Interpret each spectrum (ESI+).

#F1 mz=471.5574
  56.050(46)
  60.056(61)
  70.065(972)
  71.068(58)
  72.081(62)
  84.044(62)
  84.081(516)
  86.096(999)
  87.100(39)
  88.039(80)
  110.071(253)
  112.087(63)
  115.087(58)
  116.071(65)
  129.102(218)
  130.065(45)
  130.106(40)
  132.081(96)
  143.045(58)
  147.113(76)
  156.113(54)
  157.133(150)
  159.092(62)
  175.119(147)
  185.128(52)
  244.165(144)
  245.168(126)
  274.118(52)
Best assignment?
Low-mass fragments fit 159.092 C10H11N2+, 157.133 C8H17N2O+, 156.113 C7H14N3O+, 147.113 C6H15N2O2+, 143.045 C5H7N2O3+, 132.081 C9H10N+, 129.102 C6H13N2O+, 116.071 C5H10NO2+, 115.087 C5H11N2O+, 112.087 C5H10N3+, 110.071 C5H8N3+, 88.039 C3H6NO2+, 86.096 C5H12N+, 84.081 C5H10N+, 84.044 C4H6NO+, 72.081 C4H10N+, 70.065 C4H8N+. Possible markers: 110.071 (histidine immonium), 86.096 (leucine or isoleucine immonium), 84.081 (lysine or pipecolate immonium). Retention 199 s.

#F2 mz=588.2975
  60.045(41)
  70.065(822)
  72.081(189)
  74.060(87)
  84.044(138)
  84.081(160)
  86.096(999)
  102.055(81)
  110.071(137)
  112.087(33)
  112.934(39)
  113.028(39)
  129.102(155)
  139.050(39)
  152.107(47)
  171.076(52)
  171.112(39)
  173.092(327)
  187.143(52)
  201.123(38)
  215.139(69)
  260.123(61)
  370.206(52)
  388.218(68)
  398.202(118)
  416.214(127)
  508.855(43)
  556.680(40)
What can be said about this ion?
Ion formula probably C24H42N7O10+. This spectrum alone may not be enough to confirm it. Retention 203 s.
Peaks:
- 416.214 C17H30N5O7+ loss of C7H12N2O3
- 370.206 C15H32NO9+
- 260.123 C10H18N3O5+
- 215.139 C10H19N2O3+
- 187.143 C9H19N2O2+
- 173.092 C7H13N2O3+
- 171.076 C7H11N2O3+
- 152.107 C9H14NO+
- 129.102 C6H13N2O+
- 110.071 C5H8N3+
- 102.055 C4H8NO2+
- 86.096 C5H12N+
- 84.081 C5H10N+
- 84.044 C4H6NO+
- 74.060 C3H8NO+
- 72.081 C4H10N+
- 70.065 C4H8N+
- 60.045 C2H6NO+

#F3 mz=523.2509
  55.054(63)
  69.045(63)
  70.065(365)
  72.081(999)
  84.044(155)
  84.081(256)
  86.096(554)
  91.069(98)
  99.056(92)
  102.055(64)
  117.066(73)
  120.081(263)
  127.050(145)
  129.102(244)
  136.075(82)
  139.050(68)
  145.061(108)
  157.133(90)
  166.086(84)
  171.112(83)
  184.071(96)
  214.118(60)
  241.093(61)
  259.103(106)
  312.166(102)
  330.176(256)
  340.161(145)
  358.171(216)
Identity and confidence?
Low-mass fragments fit 157.133 C8H17N2O+, 145.061 C5H9N2O3+, 139.050 C6H7N2O2+, 136.075 C8H10NO+, 129.102 C6H13N2O+, 127.050 C5H7N2O2+, 120.081 C8H10N+, 117.066 C4H9N2O2+, 102.055 C4H8NO2+, 99.056 C4H7N2O+, 86.096 C5H12N+, 84.081 C5H10N+, 84.044 C4H6NO+, 72.081 C4H10N+, 70.065 C4H8N+, 69.045 C3H5N2+, 55.054 C4H7+. Possible markers: 120.081 (phenylalanine immonium), 84.081 (lysine or pipecolate immonium), 84.044 (glutamate or glutamine fragment). Retention 232 s.

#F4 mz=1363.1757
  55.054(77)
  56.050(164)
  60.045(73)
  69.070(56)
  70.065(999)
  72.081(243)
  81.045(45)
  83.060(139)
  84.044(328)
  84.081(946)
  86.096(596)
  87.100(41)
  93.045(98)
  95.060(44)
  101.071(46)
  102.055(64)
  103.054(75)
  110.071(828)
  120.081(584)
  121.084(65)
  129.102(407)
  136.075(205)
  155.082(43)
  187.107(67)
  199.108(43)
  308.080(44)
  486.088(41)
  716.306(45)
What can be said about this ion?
Low-mass fragments fit 136.075 C8H10NO+, 129.102 C6H13N2O+, 120.081 C8H10N+, 110.071 C5H8N3+, 103.054 C8H7+, 102.055 C4H8NO2+, 93.045 C5H5N2+, 86.096 C5H12N+, 84.081 C5H10N+, 84.044 C4H6NO+, 83.060 C4H7N2+, 72.081 C4H10N+, 70.065 C4H8N+, 69.070 C5H9+, 60.045 C2H6NO+, 56.050 C3H6N+, 55.054 C4H7+. Possible markers: 136.075 (tyrosine immonium), 120.081 (phenylalanine immonium), 110.071 (histidine immonium). Retention 283 s.

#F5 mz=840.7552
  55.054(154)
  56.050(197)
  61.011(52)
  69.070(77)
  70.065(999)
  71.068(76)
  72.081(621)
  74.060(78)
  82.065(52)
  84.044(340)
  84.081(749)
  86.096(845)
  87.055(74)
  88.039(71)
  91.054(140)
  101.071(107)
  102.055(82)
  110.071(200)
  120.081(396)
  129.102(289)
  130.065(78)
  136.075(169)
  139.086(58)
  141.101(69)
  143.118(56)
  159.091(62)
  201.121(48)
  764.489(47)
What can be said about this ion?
Low-mass fragments fit 159.091 C10H11N2+, 143.118 C7H15N2O+, 139.086 C7H11N2O+, 136.075 C8H10NO+, 130.065 C9H8N+, 129.102 C6H13N2O+, 120.081 C8H10N+, 110.071 C5H8N3+, 102.055 C4H8NO2+, 101.071 C4H9N2O+, 91.054 C7H7+, 88.039 C3H6NO2+, 87.055 C3H7N2O+, 86.096 C5H12N+, 84.081 C5H10N+, 84.044 C4H6NO+, 82.065 C5H8N+, 74.060 C3H8NO+, 72.081 C4H10N+, 70.065 C4H8N+, 69.070 C5H9+, 56.050 C3H6N+, 55.054 C4H7+. Possible markers: 136.075 (tyrosine immonium), 120.081 (phenylalanine immonium), 110.071 (histidine immonium). Retention 297 s.

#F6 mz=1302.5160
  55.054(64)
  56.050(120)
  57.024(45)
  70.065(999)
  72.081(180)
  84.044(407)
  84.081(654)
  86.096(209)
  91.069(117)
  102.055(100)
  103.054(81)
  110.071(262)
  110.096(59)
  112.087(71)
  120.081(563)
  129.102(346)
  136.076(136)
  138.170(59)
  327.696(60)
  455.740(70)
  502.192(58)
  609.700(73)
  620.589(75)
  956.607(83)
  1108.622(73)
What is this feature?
Low-mass fragments fit 136.076 C8H10NO+, 129.102 C6H13N2O+, 120.081 C8H10N+, 112.087 C5H10N3+, 110.096 C7H12N+, 110.071 C5H8N3+, 103.054 C8H7+, 102.055 C4H8NO2+, 86.096 C5H12N+, 84.081 C5H10N+, 84.044 C4H6NO+, 72.081 C4H10N+, 70.065 C4H8N+, 56.050 C3H6N+, 55.054 C4H7+. Possible markers: 120.081 (phenylalanine immonium), 110.071 (histidine immonium), 86.096 (leucine or isoleucine immonium). Retention 298 s.

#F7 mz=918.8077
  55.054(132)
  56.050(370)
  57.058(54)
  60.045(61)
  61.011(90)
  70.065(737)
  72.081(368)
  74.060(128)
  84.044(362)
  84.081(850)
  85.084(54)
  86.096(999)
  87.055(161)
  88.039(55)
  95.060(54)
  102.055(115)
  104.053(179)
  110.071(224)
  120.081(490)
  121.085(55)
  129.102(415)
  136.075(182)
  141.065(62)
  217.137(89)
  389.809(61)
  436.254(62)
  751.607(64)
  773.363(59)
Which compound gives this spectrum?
Low-mass fragments fit 141.065 C6H9N2O2+, 136.075 C8H10NO+, 129.102 C6H13N2O+, 120.081 C8H10N+, 110.071 C5H8N3+, 102.055 C4H8NO2+, 95.060 C5H7N2+, 88.039 C3H6NO2+, 87.055 C3H7N2O+, 86.096 C5H12N+, 84.081 C5H10N+, 84.044 C4H6NO+, 74.060 C3H8NO+, 72.081 C4H10N+, 70.065 C4H8N+, 60.045 C2H6NO+, 56.050 C3H6N+, 55.054 C4H7+. Possible markers: 136.075 (tyrosine immonium), 120.081 (phenylalanine immonium), 110.071 (histidine immonium). Retention 321 s.

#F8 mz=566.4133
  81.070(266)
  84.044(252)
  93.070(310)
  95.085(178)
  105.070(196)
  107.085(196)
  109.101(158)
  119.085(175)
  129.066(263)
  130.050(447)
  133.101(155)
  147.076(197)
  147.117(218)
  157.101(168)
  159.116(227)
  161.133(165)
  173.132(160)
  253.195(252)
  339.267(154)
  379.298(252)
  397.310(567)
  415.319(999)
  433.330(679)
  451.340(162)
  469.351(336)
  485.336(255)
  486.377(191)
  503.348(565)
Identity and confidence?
Low-mass fragments fit 173.132 C13H17+, 161.133 C12H17+, 159.116 C12H15+, 157.101 C12H13+, 147.117 C11H15+, 147.076 C5H11N2O3+, 133.101 C10H13+, 130.050 C5H8NO3+, 129.066 C5H9N2O2+, 119.085 C9H11+, 109.101 C8H13+, 107.085 C8H11+, 105.070 C8H9+, 95.085 C7H11+, 93.070 C7H9+, 84.044 C4H6NO+, 81.070 C6H9+. Possible markers: 84.044 (glutamate or glutamine fragment). Retention 354 s.

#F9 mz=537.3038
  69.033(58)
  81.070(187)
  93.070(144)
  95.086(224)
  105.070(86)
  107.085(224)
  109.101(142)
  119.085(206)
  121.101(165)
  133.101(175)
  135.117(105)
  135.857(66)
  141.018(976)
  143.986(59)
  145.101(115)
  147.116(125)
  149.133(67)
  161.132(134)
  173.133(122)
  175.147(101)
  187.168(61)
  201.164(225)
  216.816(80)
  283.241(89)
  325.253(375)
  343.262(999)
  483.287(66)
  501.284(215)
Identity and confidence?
Tentatively CC(CC(=O)O)C1CCC2C3C(O)CC4CC(OC5OC(C(=O)O)C(O)C(O)C5O)CCC4(C)C3CCC12C or a related isomer (C29H46O10, [M+H-H2O]+). Class: Steroids and steroid derivatives. Retention 360 s.
Possible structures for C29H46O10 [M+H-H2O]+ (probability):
- 0.15 CC(CC(=O)O)C1CCC2C3C(O)CC4CC(OC5OC(C(=O)O)C(O)C(O)C5O)CCC4(C)C3CCC12C
- 0.07 CC(CC(=O)OC1OC(C(=O)O)C(O)C(O)C1O)C1CCC2C3C(O)CC4CC(O)CCC4(C)C3CCC12C
- 0.78 other
Peaks:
- 501.284 C29H41O7+ loss of 2 H2O
- 343.262 C23H35O2+ loss of C6H10O7
- 325.253 C23H33O+
- 283.241 C21H31+
- 201.164 C15H21+
- 175.147 C13H19+
- 173.133 C13H17+
- 161.132 C12H17+
- 149.133 C11H17+
- 147.116 C11H15+
- 145.101 C11H13+
- 141.018 C6H5O4+
- 135.117 C10H15+
- 133.101 C10H13+
- 121.101 C9H13+
- 119.085 C9H11+
- 109.101 C8H13+
- 107.085 C8H11+
- 105.070 C8H9+
- 95.086 C7H11+
- 93.070 C7H9+
- 81.070 C6H9+
- 69.033 C4H5O+

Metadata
Species: Mus musculus
Acquired on: Q Exactive
Preparation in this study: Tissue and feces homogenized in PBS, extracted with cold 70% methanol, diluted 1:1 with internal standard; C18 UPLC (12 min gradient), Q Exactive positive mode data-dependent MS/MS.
Material: ileum
Extract: 70% methanol
Genotype: Baat knockout
Study: BAAT knockout mouse metabolome
